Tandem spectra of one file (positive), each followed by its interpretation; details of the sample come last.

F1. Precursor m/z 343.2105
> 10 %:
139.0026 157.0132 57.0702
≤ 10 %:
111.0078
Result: [M+H]+ of C18H30O6; a weak lead is tributyl (Z)-prop-1-ene-1,2,3-tricarboxylate, CCCCOC(=O)C=C(CC(=O)OCCCC)C(=O)OCCCC or something close to it. Class: Carboxylic acids and derivatives. Elutes at 22.8 min.
Fragment ions: 57.0702: C4H9+ | 111.0078: C5H3O3+ | 157.0132: C6H5O5+

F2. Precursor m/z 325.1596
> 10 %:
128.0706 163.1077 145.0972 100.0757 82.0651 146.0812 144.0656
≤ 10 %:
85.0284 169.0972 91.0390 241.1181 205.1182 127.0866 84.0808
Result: Likely 5-(beta-galactosyloxy)-lysine, NCC(CCC(N)C(=O)O)OC1OC(CO)C(O)C(O)C1O or a close isomer (C12H24N2O8, [M+H]+). Class: Fatty Acyls. Elutes at 22.8 min.
Fragment ions: 82.0651: C5H8N+ | 84.0808: C5H10N+ | 85.0284: C4H5O2+ | 91.0390: C3H7O3+ | 100.0757: C5H10NO+ | 127.0866: C6H11N2O+ | 128.0706: C6H10NO2+ | 144.0656: C6H10NO3+ | 145.0972: C6H13N2O2+ | 146.0812: C6H12NO3+ | 163.1077: C6H15N2O3+ | 169.0972: C8H13N2O2+ | 205.1182: C8H17N2O4+ | 241.1181: C11H17N2O4+
Possible structures for C12H24N2O8 [M+H]+ (probability): 5-(beta-galactosyloxy)-lysine, NCC(CCC(N)C(=O)O)OC1OC(CO)C(O)C(O)C1O 72% | Galactosylhydroxylysine, NCCCCC(C(=O)O)N(O)C1OC(CO)C(O)C(O)C1O 4% | something else 24%

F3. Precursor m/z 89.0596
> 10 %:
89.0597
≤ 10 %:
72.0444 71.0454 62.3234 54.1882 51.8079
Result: Ion formula probably C4H9O2+. This ion alone may not settle the call. Elutes at 22.9 min.

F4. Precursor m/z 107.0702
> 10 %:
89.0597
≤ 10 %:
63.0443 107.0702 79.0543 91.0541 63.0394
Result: [M+H]+ of C4H10O3, probably Diethylene glycol, OCCOCCO. Class: Organooxygen compounds. Elutes at 22.9 min.
Fragment ions: 63.0443: C2H7O2+ | 89.0597: C4H9O2+ | 107.0702: precursor
Possible structures for C4H10O3 [M+H]+ (probability): Diethylene glycol, OCCOCCO 71% | something else 29%

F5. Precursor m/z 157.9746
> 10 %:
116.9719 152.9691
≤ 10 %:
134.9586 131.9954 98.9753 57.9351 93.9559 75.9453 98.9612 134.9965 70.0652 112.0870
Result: Reads as inorganic or metal-containing ion. Elutes at 22.9 min.

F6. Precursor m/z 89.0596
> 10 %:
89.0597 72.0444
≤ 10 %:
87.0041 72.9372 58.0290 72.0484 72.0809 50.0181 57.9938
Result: Ion formula probably C4H9O2+. This ion alone may not settle the call. Elutes at 23.0 min.

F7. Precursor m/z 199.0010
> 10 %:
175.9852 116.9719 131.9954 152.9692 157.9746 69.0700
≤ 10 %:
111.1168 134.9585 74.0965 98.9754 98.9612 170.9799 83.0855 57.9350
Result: Reads as inorganic or metal-containing ion. Elutes at 23.1 min.

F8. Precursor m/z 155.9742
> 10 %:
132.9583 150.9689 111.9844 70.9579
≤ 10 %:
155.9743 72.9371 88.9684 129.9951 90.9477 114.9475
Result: Reads as inorganic or metal-containing ion. Elutes at 23.1 min.

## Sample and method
Organism or sample type: Mus musculus
Acquired on: Thermo Exactive Plus Orbitrap
Sample metadata: material: bone marrow-derived macrophages; genotype: wild type; treatment: LPS; time: 9 h; method: HILIC, positive mode; chromatography: HILIC; XBridge BEH Amide (150 x 2.1mm, 2.5um)
Study: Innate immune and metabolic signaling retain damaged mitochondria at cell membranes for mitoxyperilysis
